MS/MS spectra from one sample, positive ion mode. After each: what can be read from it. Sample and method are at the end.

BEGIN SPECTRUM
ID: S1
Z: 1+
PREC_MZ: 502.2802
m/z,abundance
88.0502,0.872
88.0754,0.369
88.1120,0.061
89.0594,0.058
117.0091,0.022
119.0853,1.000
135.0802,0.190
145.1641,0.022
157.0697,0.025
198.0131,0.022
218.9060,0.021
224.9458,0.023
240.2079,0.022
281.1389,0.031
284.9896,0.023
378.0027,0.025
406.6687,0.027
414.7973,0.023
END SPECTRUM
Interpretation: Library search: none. No formula scored well. By mass alone: 135.0802 C9H11O+, 119.0853 C9H11+, 89.0594 C4H9O2+, 88.1120 C5H14N+, 88.0754 C4H10NO+. It comes off at 552 s.

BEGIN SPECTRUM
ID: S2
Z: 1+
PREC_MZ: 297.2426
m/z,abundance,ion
57.0696,0.076,C4H9+
67.0539,0.670,C5H7+
69.0696,0.442,C5H9+
71.0489,0.086,C4H7O+
79.0539,0.337,C6H7+
81.0696,1.000,C6H9+
83.0488,0.094,C5H7O+
83.0852,0.105,C6H11+
85.0645,0.060,C5H9O+
91.0539,0.093,C7H7+
93.0696,0.491,C7H9+
95.0853,0.824,C7H11+
97.0644,0.133,C6H9O+
97.1009,0.107,C7H13+
105.0695,0.106,C8H9+
107.0853,0.201,C8H11+
109.1009,0.403,C8H13+
119.0856,0.074,C9H11+
121.1010,0.427,C9H13+
123.1166,0.228,C9H15+
131.0857,0.085,C10H11+
133.1010,0.091,C10H13+
135.1167,0.134,C10H15+
139.1117,0.168,C9H15O+
147.1165,0.084,C11H15+
149.1318,0.065,C11H17+
261.2211,0.084,C18H29O+ (2 H2O lost)
279.2327,0.135,
END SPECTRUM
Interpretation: A weak lead: FA 18:1;O2, C18H34O4, [M+H-H2O]+. Estimated probability 0.54. It comes off at 527 s.

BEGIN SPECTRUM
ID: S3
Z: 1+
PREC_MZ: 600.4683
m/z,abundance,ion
82.0500,0.052,
87.0436,0.063,C4H7O2+
89.0594,1.000,C4H9O2+
129.9135,0.077,
133.0858,0.520,C6H13O3+
177.1125,0.140,C8H17O4+
221.1374,0.064,C10H21O5+
353.8362,0.062,
415.2534,0.267,C18H39O10+
END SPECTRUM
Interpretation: Likely Polidocanol, CCCCCCCCCCCCOCCOCCOCCOCCOCCOCCOCCOCCOCCO or a close isomer (C30H62O10, [M+NH4]+). Likely class: Organooxygen compounds. Estimated probability 0.85. It comes off at 536 s.
Chance of each structure for C30H62O10 [M+NH4]+: 0.85 Polidocanol, CCCCCCCCCCCCOCCOCCOCCOCCOCCOCCOCCOCCOCCO | 0.15 none of these

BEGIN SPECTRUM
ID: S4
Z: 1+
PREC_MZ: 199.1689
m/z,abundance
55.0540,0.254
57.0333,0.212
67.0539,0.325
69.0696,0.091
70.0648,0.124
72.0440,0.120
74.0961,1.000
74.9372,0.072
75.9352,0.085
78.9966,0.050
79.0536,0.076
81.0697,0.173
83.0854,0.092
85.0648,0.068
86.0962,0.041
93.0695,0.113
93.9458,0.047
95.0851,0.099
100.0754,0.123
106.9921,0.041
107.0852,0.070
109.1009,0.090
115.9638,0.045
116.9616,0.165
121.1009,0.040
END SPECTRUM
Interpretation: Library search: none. No formula scored well. By mass alone: 109.1009 C8H13+, 95.0851 C7H11+, 85.0648 C5H9O+, 83.0854 C6H11+, 81.0697 C6H9+, 69.0696 C5H9+, 67.0539 C5H7+, 57.0333 C3H5O+, 55.0540 C4H7+. It comes off at 541 s.

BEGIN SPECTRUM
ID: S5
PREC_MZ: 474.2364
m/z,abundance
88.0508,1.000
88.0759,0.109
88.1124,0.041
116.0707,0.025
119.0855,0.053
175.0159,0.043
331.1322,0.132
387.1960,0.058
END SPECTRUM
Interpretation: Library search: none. Tentative formulas, best first: C26H33N3NaO4+, score 0.08. By mass alone: 119.0855 C9H11+, 88.0759 C4H10NO+. It comes off at 550 s.

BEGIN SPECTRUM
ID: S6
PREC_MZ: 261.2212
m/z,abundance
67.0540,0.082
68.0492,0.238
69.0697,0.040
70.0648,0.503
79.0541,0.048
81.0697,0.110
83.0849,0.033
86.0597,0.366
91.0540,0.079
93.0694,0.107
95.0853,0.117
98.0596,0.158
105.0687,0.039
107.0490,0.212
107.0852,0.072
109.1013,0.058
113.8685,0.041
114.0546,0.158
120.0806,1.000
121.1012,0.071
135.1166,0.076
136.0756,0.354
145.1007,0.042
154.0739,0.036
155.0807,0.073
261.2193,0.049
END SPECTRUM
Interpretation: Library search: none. No formula scored well. By mass alone: 135.1166 C10H15+, 121.1012 C9H13+, 109.1013 C8H13+, 107.0852 C8H11+, 107.0490 C7H7O+, 95.0853 C7H11+, 93.0694 C7H9+, 91.0540 C7H7+, 81.0697 C6H9+, 67.0540 C5H7+. It comes off at 528 s.

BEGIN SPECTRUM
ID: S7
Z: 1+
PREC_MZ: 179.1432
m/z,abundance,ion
55.0541,0.151,C4H7+
55.9342,1.000,
57.0333,0.505,C3H5O+
67.0540,0.189,C5H7+
68.9424,0.089,
69.0695,0.074,C5H9+
79.0540,0.092,C6H7+
81.0695,0.232,C6H9+ (C6H10O lost)
83.0852,0.040,C6H11+ (C6H8O lost)
91.0539,0.091,C7H7+ (C5H12O lost)
93.0696,0.082,C7H9+ (C5H10O lost)
95.0853,0.410,C7H11+ (C5H8O lost)
96.9375,0.025,
96.9608,0.197,
105.0697,0.104,C8H9+ (C4H10O lost)
109.0645,0.031,
109.1008,0.062,C8H13+ (C4H6O lost)
114.9476,0.058,
114.9712,0.088,
119.0853,0.091,C9H11+ (C3H8O lost)
121.1008,0.039,
123.0801,0.025,
128.9505,0.343,
133.1006,0.034,
137.9639,0.029,
151.0749,0.038,
161.1322,0.050,C12H17+ (H2O lost)
179.1434,0.065,C12H19O+ (precursor)
END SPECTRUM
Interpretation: Likely formula C12H18O ([M+H]+, ion C12H19O+). Estimated probability 0.79. It comes off at 523 s.

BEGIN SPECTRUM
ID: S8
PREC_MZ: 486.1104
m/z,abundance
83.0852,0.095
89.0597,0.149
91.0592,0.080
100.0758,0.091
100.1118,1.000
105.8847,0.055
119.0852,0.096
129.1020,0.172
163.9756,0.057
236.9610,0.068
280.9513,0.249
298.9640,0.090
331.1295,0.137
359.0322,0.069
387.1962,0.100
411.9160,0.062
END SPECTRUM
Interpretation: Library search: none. No formula scored well. By mass alone: 129.1020 C6H13N2O+, 119.0852 C9H11+, 100.1118 C6H14N+, 100.0758 C5H10NO+, 89.0597 C4H9O2+, 83.0852 C6H11+. It comes off at 550 s.

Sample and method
Organism: Amycolatopsis japonicum
Mass spectrometer: Orbitrap ID-X
Preparation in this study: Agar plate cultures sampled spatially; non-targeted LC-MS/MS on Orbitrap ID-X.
Genotype: EDDS gene deletion mutant
Setting: agar plate
Data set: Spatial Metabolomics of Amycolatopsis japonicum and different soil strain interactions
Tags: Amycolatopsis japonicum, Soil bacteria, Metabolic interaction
